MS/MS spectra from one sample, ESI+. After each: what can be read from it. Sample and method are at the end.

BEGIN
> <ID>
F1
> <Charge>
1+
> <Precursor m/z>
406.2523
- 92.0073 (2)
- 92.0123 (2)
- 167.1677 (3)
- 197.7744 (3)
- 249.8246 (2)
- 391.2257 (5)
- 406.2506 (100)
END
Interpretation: Best ion formula, uncertain: C30H32N+. A better scan would help confirm this. Retention time: 1.1 min. Collision energy 30.

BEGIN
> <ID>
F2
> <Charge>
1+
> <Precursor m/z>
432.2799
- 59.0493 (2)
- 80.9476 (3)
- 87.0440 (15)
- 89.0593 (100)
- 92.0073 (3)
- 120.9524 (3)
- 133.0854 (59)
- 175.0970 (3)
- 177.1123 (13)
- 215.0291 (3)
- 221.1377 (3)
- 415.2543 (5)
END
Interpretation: Likely Nonaethylene glycol, OCCOCCOCCOCCOCCOCCOCCOCCOCCO (C18H38O10, [M+NH4]+). Likely class: Organooxygen compounds. Estimated probability 0.87. Retention time: 2.5 min. Collision energy 30.
Peak formulas, by exact mass: m/z 177.1123 C8H17O4+; m/z 133.0854 C6H13O3+; m/z 89.0593 C4H9O2+; m/z 87.0440 C4H7O2+
Structure candidates for C18H38O10 [M+NH4]+, most likely first: Nonaethylene glycol, OCCOCCOCCOCCOCCOCCOCCOCCOCCO, p=0.87; other, p=0.13

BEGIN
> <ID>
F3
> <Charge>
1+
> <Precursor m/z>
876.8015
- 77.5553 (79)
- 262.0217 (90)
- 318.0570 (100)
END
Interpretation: The ion is C55H106NO6+. A better scan would help confirm this. Some main peaks are unassigned, so the spectrum may be mixed. Retention time: 1.4 min. Collision energy 30.

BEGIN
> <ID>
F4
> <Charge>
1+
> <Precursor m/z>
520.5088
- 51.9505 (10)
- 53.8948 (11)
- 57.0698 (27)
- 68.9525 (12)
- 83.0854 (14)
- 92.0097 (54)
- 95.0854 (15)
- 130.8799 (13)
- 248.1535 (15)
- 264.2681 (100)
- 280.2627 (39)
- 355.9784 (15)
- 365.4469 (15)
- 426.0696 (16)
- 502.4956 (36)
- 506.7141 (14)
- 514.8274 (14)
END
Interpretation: Best ion formula, uncertain: C34H66NO2+. Estimated probability 0.84. Retention time: 1.2 min. Collision energy 30.
Peak formulas, by exact mass: m/z 502.4956 C34H64NO+ (H2O lost); m/z 280.2627 C18H34NO+; m/z 264.2681 C18H34N+; m/z 95.0854 C7H11+; m/z 83.0854 C6H11+; m/z 57.0698 C4H9+

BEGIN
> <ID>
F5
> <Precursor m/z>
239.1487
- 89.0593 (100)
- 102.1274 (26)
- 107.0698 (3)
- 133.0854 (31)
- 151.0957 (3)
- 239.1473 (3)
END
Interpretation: Likely pentaethylene glycol, OCCOCCOCCOCCOCCO (C10H22O6, [M+H]+). Likely class: Organooxygen compounds. Estimated probability 0.88. Retention time: 2.5 min. Collision energy 30.
Peak formulas, by exact mass: m/z 239.1473 precursor; m/z 133.0854 C6H13O3+; m/z 89.0593 C4H9O2+
Structure candidates for C10H22O6 [M+H]+, most likely first: pentaethylene glycol, OCCOCCOCCOCCOCCO, p=0.88; other, p=0.12

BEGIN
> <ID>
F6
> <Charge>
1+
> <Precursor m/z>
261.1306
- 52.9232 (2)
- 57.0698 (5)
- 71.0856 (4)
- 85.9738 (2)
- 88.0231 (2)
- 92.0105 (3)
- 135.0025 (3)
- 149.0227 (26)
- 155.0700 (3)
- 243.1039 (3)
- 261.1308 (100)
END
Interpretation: The ion is C10H22NaO6+. This ion alone may not settle the call. Retention time: 2.6 min. Collision energy 30.

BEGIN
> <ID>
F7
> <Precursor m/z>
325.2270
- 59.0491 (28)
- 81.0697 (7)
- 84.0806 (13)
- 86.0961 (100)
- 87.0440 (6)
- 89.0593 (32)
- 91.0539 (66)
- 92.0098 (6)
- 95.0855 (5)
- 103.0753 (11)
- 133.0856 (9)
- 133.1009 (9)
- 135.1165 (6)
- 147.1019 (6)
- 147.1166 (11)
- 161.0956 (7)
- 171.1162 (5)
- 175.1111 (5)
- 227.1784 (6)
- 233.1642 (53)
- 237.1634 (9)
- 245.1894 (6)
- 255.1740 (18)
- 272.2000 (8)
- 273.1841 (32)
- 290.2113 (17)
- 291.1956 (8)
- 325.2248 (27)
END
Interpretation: Likely Denatonium, CC[N+](CC)(CC(=O)Nc1c(C)cccc1C)Cc1ccccc1 (C21H29N2O, [M]+). Likely class: Carboxylic acids and derivatives. Estimated probability 0.83. The spectrum may be mixed. Retention time: 2.6 min. Collision energy 30.
Peak formulas, by exact mass: m/z 325.2248 precursor; m/z 272.2000 C18H26NO+ (C3H3N lost); m/z 255.1740 C18H23O+ (C3H6N2 lost); m/z 245.1894 C17H25O+ (C4H4N2 lost); m/z 237.1634 C18H21+ (C3H8N2O lost); m/z 233.1642 C14H21N2O+ (C7H8 lost); m/z 227.1784 C17H23+ (C4H6N2O lost); m/z 175.1111 C12H15O+; m/z 171.1162 C13H15+; m/z 161.0956 C11H13O+; m/z 147.1166 C11H15+; m/z 135.1165 C10H15+; m/z 133.1009 C10H13+; m/z 95.0855 C7H11+; m/z 91.0539 C7H7+ benzyl/tropylium; m/z 86.0961 C5H12N+; m/z 84.0806 C5H10N+; m/z 81.0697 C6H9+; m/z 59.0491 C3H7O+
Structure candidates for C21H29N2O [M]+, most likely first: Denatonium, CC[N+](CC)(CC(=O)Nc1c(C)cccc1C)Cc1ccccc1, p=0.83; other, p=0.17

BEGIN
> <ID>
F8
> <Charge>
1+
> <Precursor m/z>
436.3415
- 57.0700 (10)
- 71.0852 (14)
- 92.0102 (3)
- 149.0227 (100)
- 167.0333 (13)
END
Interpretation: C26H46NO4+; most likely C26H42O4 as [M+NH4]+. No structure assigned. Likely class: Benzene and substituted derivatives. Estimated probability 0.93. Retention time: 1.0 min. Collision energy 30.
Peak formulas, by exact mass: m/z 167.0333 C8H7O4+; m/z 149.0227 C8H5O3+; m/z 71.0852 C5H11+; m/z 57.0700 C4H9+
Structure candidates for C26H42O4 [M+NH4]+, most likely first: Dinonyl phthalate, CCCCCCCCCOC(=O)c1ccccc1C(=O)OCCCCCCCCC, p=0.11; Octyl decyl phthalate, CCCCCCCCCCOC(=O)c1ccccc1C(=O)OCCCCCCCC, p=0.05; 1-O-heptyl 2-O-undecyl benzene-1,2-dicarboxylate, CCCCCCCCCCCOC(=O)c1ccccc1C(=O)OCCCCCCC, p=0.04; bis(2-ethylheptyl) benzene-1,2-dicarboxylate, CCCCCC(CC)COC(=O)c1ccccc1C(=O)OCC(CC)CCCCC, p=0.03; other, p=0.77

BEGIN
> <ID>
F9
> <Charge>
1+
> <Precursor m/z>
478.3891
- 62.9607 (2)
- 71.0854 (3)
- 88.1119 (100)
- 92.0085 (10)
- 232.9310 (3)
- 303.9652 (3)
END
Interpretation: Best ion formula, uncertain: C29H52NO4+. Likely class: Steroids and steroid derivatives. Estimated probability 0.51. Retention time: 1.3 min. Collision energy 30.
Peak formulas, by exact mass: m/z 88.1119 C5H14N+

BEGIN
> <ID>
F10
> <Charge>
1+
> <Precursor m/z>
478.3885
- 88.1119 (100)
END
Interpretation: Best ion formula, uncertain: C29H52NO4+. Likely class: Steroids and steroid derivatives. A better scan would help confirm this. Estimated probability 0.82. Retention time: 1.0 min. Collision energy 30.
Peak formulas, by exact mass: m/z 88.1119 C5H14N+

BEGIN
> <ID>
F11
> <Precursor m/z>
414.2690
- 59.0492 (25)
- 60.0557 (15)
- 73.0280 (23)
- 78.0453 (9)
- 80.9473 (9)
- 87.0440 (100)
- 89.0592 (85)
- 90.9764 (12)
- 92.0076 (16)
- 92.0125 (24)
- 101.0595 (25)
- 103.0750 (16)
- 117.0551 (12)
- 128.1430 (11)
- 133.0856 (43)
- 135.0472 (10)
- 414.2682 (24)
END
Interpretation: Best ion formula, uncertain: C18H40NO9+. Estimated probability 0.83. Retention time: 2.5 min. Collision energy 30.
Peak formulas, by exact mass: m/z 414.2682 precursor; m/z 133.0856 C6H13O3+; m/z 117.0551 C5H9O3+; m/z 103.0750 C5H11O2+; m/z 101.0595 C5H9O2+; m/z 89.0592 C4H9O2+; m/z 87.0440 C4H7O2+; m/z 73.0280 C3H5O2+; m/z 59.0492 C3H7O+

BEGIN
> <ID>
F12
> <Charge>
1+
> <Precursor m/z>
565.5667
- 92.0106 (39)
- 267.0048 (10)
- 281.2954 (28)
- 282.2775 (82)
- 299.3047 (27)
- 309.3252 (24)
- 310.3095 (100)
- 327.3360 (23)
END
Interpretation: Tentatively N-[2-(hexadecanoylamino)ethyl]octadecanamide, CCCCCCCCCCCCCCCCCC(=O)NCCNC(=O)CCCCCCCCCCCCCCC or a related isomer (C36H72N2O2, [M+H]+). Estimated probability 0.52. Retention time: 1.1 min. Collision energy 30.
Peak formulas, by exact mass: m/z 327.3360 C20H43N2O+; m/z 310.3095 C20H40NO+; m/z 309.3252 C20H41N2+; m/z 299.3047 C18H39N2O+; m/z 282.2775 C18H36NO+; m/z 281.2954 C18H37N2+
Structure candidates for C36H72N2O2 [M+H]+, most likely first: N-[2-(hexadecanoylamino)ethyl]octadecanamide, CCCCCCCCCCCCCCCCCC(=O)NCCNC(=O)CCCCCCCCCCCCCCC, p=0.42; other, p=0.58

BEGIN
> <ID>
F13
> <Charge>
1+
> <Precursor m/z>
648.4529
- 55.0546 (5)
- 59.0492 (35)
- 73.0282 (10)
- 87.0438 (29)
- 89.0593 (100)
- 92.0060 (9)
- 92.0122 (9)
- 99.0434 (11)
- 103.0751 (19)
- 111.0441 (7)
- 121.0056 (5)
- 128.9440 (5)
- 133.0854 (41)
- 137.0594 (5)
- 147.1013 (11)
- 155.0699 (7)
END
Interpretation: C30H66NO13+; most likely C30H62O13 as [M+NH4]+. No structure assigned. Likely class: Organooxygen compounds. Estimated probability 0.82. The spectrum may be mixed. Retention time: 2.6 min. Collision energy 30.
Peak formulas, by exact mass: m/z 155.0699 C8H11O3+; m/z 147.1013 C7H15O3+; m/z 137.0594 C8H9O2+; m/z 133.0854 C6H13O3+; m/z 111.0441 C6H7O2+; m/z 103.0751 C5H11O2+; m/z 99.0434 C5H7O2+; m/z 89.0593 C4H9O2+; m/z 87.0438 C4H7O2+; m/z 73.0282 C3H5O2+; m/z 59.0492 C3H7O+; m/z 55.0546 C4H7+

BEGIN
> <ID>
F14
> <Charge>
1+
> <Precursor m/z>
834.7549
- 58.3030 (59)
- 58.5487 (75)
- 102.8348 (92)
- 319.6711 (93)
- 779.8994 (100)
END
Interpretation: Best ion formula, uncertain: C52H100NO6+. A better scan would help confirm this. Some main peaks are unassigned, so the spectrum may be mixed. Retention time: 1.3 min. Collision energy 30.

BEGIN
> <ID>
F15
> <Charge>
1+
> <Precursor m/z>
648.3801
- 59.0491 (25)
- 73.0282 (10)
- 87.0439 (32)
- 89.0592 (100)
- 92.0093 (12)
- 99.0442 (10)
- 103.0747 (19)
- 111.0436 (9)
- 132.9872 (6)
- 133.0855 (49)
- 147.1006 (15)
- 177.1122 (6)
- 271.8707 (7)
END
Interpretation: C28H58NO15+; most likely C28H54O15 as [M+NH4]+. No structure assigned. A better scan would help confirm this. Estimated probability 0.78. The spectrum may be mixed. Retention time: 2.5 min. Collision energy 30.
Peak formulas, by exact mass: m/z 177.1122 C8H17O4+; m/z 147.1006 C7H15O3+; m/z 133.0855 C6H13O3+; m/z 111.0436 C6H7O2+; m/z 103.0747 C5H11O2+; m/z 99.0442 C5H7O2+; m/z 89.0592 C4H9O2+; m/z 87.0439 C4H7O2+; m/z 73.0282 C3H5O2+; m/z 59.0491 C3H7O+
Structure candidates for C28H54O15 [M+NH4]+, most likely first: O=C(O)CCCCC(=O)OCCOCCOCCOCCOCCOCCOCCOCCOCCOCCOCCO, p=0.14; OCCOCCOCCOCCOCCOCCOC1COC2C(OCCOCCOCCOCCOCCO)COC12 (in silico), p=0.04; other, p=0.82

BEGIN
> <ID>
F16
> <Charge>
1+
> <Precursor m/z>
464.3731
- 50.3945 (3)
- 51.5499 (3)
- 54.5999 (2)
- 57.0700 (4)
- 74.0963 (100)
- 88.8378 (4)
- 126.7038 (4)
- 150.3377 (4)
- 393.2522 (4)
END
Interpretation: Best ion formula, uncertain: C28H50NO4+. Estimated probability 0.89. Retention time: 1.1 min. Collision energy 30.
Peak formulas, by exact mass: m/z 74.0963 C4H12N+; m/z 57.0700 C4H9+

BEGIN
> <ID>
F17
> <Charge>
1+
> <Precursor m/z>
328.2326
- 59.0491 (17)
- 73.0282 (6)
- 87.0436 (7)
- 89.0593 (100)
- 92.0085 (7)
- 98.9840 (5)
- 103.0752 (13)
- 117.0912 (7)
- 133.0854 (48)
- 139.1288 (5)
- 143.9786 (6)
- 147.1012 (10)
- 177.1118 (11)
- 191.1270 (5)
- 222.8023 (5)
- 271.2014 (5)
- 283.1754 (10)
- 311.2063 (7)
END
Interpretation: [M+NH4]+ of C14H30O7; best candidate, uncertain: COCCOCCOCCOCCOCCOCCOC. Likely class: Organooxygen compounds. Estimated probability 0.58. Retention time: 2.5 min. Collision energy 30.
Peak formulas, by exact mass: m/z 311.2063 C14H31O7+ (NH3 lost); m/z 283.1754 C12H27O7+ (C2H7N lost); m/z 177.1118 C8H17O4+; m/z 147.1012 C7H15O3+; m/z 133.0854 C6H13O3+; m/z 117.0912 C6H13O2+; m/z 103.0752 C5H11O2+; m/z 89.0593 C4H9O2+; m/z 87.0436 C4H7O2+; m/z 73.0282 C3H5O2+; m/z 59.0491 C3H7O+
Structure candidates for C14H30O7 [M+NH4]+, most likely first: COCCOCCOCCOCCOCCOCCOC, p=0.58; other, p=0.42

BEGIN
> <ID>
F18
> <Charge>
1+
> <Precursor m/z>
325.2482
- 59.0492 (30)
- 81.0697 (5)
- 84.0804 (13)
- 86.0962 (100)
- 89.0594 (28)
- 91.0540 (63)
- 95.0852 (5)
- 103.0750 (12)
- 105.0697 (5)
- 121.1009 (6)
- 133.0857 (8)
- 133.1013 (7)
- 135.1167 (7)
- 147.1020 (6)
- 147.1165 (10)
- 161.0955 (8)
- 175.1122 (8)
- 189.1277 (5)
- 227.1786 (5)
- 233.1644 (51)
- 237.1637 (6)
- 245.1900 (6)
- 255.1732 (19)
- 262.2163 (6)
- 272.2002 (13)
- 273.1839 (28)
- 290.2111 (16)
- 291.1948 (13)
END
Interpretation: Best ion formula, uncertain: C18H33N2O3+. The call may need more than this one scan. Estimated probability 0.61. The spectrum may be mixed. Retention time: 2.5 min. Collision energy 30.
Peak formulas, by exact mass: m/z 290.2111 C18H28NO2+ (H2O + NH3 lost); m/z 272.2002 C18H26NO+ (2 H2O + NH3 lost); m/z 262.2163 C17H28NO+ (CH5NO2 lost); m/z 245.1900 C17H25O+ (CH8N2O2 lost); m/z 227.1786 C17H23+ (CH10N2O3 lost); m/z 175.1122 C12H15O+; m/z 161.0955 C11H13O+; m/z 147.1165 C11H15+; m/z 147.1020 C7H15O3+; m/z 135.1167 C10H15+; m/z 133.1013 C10H13+; m/z 121.1009 C9H13+; m/z 105.0697 C8H9+; m/z 103.0750 C5H11O2+; m/z 95.0852 C7H11+; m/z 91.0540 C7H7+; m/z 86.0962 C5H12N+; m/z 84.0804 C5H10N+; m/z 81.0697 C6H9+; m/z 59.0492 C3H7O+

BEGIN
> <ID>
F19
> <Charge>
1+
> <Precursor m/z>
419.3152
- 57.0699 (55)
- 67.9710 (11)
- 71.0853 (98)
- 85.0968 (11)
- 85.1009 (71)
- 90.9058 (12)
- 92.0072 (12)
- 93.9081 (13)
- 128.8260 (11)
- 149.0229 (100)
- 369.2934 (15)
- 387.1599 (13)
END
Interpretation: C26H43O4+; most likely C26H42O4 as [M+H]+. No structure assigned. Likely class: Benzene and substituted derivatives. Estimated probability 0.92. Retention time: 1.1 min. Collision energy 30.
Peak formulas, by exact mass: m/z 149.0229 C8H5O3+; m/z 85.1009 C6H13+; m/z 71.0853 C5H11+; m/z 57.0699 C4H9+
Structure candidates for C26H42O4 [M+H]+, most likely first: Diisononyl phthalate, CC(C)CCCCCCOC(=O)c1ccccc1C(=O)OCCCCCCC(C)C, p=0.30; Bis(3,5,5-trimethylhexyl) phthalate, CC(CCOC(=O)c1ccccc1C(=O)OCCC(C)CC(C)(C)C)CC(C)(C)C, p=0.05; bis(2,4-dimethylheptyl) benzene-1,2-dicarboxylate, CCCC(C)CC(C)COC(=O)c1ccccc1C(=O)OCC(C)CC(C)CCC, p=0.03; other, p=0.62

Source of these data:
Organism or sample type: Mus musculus
MS platform: Thermo Q Exactive Orbitrap
Material: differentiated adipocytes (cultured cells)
Time: 96 h
Treatment: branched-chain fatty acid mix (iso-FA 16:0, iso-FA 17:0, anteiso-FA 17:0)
Dose: 100 uM
Genotype: wild type
Strain: 3T3-L1
Title: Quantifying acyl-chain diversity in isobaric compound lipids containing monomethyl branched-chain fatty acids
